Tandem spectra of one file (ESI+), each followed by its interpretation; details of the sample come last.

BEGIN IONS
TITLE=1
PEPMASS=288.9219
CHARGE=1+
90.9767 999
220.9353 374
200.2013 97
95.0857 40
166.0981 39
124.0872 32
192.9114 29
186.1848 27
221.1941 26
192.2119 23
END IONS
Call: Likely inorganic or metal-containing ion. (p = 0.80). tR 91 s.

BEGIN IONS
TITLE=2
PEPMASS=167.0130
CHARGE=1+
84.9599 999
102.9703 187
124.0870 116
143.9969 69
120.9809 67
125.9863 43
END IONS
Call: Likely inorganic or metal-containing ion. (p = 0.80). tR 91 s.

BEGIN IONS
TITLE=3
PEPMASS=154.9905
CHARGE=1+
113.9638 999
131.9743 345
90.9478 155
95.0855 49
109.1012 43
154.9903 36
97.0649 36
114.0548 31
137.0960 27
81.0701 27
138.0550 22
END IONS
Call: Reads as iron adduct ion (FeC4H7N2O+). (p = 0.92). tR 92 s.

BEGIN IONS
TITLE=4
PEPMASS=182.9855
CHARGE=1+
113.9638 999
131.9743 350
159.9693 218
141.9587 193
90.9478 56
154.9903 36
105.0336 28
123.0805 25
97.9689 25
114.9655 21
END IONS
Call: Likely inorganic or metal-containing ion. (p = 0.80). tR 92 s.

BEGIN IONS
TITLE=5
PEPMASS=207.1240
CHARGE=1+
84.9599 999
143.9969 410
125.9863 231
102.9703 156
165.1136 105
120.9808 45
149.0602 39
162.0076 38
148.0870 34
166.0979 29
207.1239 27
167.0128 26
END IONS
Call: Best ion formula, uncertain: C10H15N4O+. This spectrum alone may not be enough to confirm it. Some main peaks are unassigned, so the spectrum may be mixed. tR 92 s.

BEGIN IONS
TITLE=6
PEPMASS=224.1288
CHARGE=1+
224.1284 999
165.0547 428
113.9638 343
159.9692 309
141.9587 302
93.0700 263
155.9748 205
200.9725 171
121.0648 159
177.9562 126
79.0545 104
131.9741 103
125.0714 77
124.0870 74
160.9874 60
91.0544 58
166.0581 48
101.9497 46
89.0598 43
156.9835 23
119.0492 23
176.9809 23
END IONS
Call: Best ion formula, uncertain: C12H18NO3+. tR 93 s.

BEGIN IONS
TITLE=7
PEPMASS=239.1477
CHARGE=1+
89.0598 999 C4H9O2+
133.0859 493 C6H13O3+
195.1228 240 C8H19O5+ (loss of C2H4O)
105.0335 116 C7H5O+
163.0755 89
123.0805 86 C8H11O+
90.0630 36
179.1066 32
239.1460 31
121.1016 30
113.0599 28
151.0962 27
87.0443 26
124.0846 24
135.1283 22
126.1279 22
85.0644 22
221.1562 20
161.0968 20
156.8657 20
END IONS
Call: [M+H]+ of C10H22O6, probably pentaethylene glycol, OCCOCCOCCOCCOCCO. (p = 0.76). tR 94 s.
Possible structures for C10H22O6 [M+H]+ (probability): pentaethylene glycol, OCCOCCOCCOCCOCCO 0.76; something else 0.24

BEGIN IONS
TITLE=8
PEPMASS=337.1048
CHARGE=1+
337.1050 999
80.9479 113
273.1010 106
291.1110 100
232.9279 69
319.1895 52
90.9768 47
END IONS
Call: Ion formula C18H18NaO5+; adduct and structure open. Another ion of the same compound would help confirm this. tR 95 s.

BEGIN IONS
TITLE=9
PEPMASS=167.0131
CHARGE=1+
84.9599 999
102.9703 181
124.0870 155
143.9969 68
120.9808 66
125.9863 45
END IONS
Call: Likely inorganic or metal-containing ion. (p = 0.80). tR 96 s.

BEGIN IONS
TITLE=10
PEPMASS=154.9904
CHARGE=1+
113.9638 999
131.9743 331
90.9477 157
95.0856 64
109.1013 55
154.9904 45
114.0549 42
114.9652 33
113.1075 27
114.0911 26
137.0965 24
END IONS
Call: Reads as iron adduct ion (FeC4H7N2O+). (p = 0.96). tR 97 s.

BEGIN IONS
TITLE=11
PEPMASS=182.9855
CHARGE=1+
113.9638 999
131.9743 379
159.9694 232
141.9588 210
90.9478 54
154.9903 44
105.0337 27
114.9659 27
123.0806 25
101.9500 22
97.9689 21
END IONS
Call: Likely inorganic or metal-containing ion. (p = 0.80). tR 98 s.

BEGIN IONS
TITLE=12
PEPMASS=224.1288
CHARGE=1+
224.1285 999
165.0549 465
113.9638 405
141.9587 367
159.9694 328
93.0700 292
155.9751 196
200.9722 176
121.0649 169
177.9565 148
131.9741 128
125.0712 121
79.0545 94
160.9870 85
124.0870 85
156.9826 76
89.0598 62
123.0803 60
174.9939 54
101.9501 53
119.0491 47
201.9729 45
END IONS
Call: Best ion formula, uncertain: C12H18NO3+. tR 98 s.

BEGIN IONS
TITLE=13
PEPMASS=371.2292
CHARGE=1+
89.0598 999 C4H9O2+
133.0861 625 C6H13O3+
124.0870 154
177.1124 140 C8H17O4+
327.2021 77 C14H31O8+ (loss of C2H4O)
147.0643 64 C6H11O4+
325.2324 55
90.9765 55
298.0724 46
309.2392 38
138.9141 29
END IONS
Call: [M+H]+ of C16H34O9; probably Octaethylene glycol, OCCOCCOCCOCCOCCOCCOCCOCCO or a near isomer. (p = 0.85). tR 98 s.
Possible structures for C16H34O9 [M+H]+ (probability): Octaethylene glycol, OCCOCCOCCOCCOCCOCCOCCOCCO 0.43; something else 0.57

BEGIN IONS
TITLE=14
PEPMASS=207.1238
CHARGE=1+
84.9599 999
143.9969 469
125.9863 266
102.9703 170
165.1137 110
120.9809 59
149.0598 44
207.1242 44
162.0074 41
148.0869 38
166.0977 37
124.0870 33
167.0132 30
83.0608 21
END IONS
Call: Best ion formula, uncertain: C10H15N4O+. This spectrum alone may not be enough to confirm it. Some main peaks are unassigned, so the spectrum may be mixed. tR 99 s.

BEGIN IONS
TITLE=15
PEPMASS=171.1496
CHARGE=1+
171.1493 999 precursor
130.0611 794
142.1465 742
89.0710 665 C3H9N2O+ (loss of C6H10)
100.1121 626 C6H14N+ (loss of C3H5NO)
148.9772 447
88.9527 359
130.9664 221
83.0857 135 C6H11+ (loss of C3H8N2O)
113.1074 127 C6H13N2+ (loss of C3H6O)
143.1497 104
128.9510 80
125.9612 76
106.9631 75
107.9506 68
89.9399 59
111.0805 50 C7H11O+ (loss of C2H8N2)
146.9613 31
97.1010 28
111.0553 26
101.1156 23
107.0854 23
END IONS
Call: C9H19N2O+; most likely C9H18N2O as [M+H]+. No structure assigned. (p = 0.92). tR 100 s.

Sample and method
Mass spectrometer: Q Exactive
Run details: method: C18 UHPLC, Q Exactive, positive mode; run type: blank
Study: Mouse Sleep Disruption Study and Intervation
Tags: Sleep Disruption
Repository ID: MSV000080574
